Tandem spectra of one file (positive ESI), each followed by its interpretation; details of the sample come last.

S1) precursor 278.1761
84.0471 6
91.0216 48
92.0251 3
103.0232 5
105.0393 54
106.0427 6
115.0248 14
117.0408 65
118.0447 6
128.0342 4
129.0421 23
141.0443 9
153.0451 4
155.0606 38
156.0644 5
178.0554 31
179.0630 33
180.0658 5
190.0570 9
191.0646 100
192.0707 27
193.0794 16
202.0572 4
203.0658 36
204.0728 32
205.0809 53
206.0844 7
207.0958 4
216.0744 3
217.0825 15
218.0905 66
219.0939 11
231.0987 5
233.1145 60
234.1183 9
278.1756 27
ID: No confident formula. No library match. tR 229 s.

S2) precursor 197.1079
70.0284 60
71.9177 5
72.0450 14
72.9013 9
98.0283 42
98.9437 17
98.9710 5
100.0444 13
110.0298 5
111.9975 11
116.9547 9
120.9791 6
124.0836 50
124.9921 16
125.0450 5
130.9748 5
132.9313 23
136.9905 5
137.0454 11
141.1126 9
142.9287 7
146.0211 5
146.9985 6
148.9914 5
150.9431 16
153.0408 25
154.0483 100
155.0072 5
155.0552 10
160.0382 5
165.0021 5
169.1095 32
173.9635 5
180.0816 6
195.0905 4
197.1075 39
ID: No confident formula. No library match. tR 136 s.

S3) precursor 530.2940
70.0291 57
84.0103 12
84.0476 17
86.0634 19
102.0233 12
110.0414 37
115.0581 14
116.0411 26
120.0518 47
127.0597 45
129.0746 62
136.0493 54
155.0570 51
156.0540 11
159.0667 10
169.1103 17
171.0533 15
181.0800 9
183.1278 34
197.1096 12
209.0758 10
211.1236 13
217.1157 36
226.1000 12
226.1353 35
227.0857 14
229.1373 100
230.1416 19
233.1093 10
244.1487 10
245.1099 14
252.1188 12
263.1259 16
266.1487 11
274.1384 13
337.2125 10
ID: Small ions: 159.0667 C8H7N4+, 70.0291 C3H4NO+. No confident formula. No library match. tR 193 s.

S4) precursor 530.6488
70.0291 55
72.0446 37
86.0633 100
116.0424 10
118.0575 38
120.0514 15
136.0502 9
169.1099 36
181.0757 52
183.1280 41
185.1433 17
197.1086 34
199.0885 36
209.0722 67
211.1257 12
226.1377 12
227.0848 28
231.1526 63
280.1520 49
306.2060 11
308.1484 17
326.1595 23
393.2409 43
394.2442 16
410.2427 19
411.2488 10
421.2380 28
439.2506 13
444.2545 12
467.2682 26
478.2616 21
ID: Small ions: 72.0446 C3H6NO+, 70.0291 C3H4NO+. No confident formula. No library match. tR 215 s.

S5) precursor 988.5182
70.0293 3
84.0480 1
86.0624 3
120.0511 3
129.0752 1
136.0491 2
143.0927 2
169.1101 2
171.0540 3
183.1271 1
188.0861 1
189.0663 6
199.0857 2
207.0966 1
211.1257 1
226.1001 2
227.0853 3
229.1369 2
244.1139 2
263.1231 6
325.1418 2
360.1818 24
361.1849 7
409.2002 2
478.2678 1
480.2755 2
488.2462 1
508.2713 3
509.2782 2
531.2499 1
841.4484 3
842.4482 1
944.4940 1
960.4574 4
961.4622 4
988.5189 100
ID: Small ions: 143.0927 C5H11N4O+, 70.0293 C3H4NO+. No confident formula. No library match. tR 212 s.

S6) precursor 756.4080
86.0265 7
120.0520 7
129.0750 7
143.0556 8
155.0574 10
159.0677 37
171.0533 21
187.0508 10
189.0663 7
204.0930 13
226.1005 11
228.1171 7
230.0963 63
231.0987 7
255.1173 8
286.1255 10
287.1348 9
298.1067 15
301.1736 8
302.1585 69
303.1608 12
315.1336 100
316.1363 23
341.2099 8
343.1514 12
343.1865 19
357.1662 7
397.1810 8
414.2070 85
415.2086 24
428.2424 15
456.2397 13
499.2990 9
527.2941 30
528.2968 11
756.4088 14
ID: No confident formula. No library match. tR 183 s.

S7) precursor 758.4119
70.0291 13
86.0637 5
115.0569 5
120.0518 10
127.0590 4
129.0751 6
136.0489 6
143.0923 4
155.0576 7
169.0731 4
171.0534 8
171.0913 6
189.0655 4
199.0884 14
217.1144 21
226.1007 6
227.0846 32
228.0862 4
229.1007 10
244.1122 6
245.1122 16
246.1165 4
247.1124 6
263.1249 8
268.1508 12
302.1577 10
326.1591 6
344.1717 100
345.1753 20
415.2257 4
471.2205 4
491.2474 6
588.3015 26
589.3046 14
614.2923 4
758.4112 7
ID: Small ions: 171.0913 C11H11N2+, 70.0291 C3H4NO+. No confident formula. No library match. tR 190 s.

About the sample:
Source: Staphylococcus sp.
Instrument: impact HD
Run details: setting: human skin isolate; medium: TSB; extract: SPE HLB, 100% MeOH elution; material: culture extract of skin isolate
Dataset: Human Skin Microbiome Isolates
Accession: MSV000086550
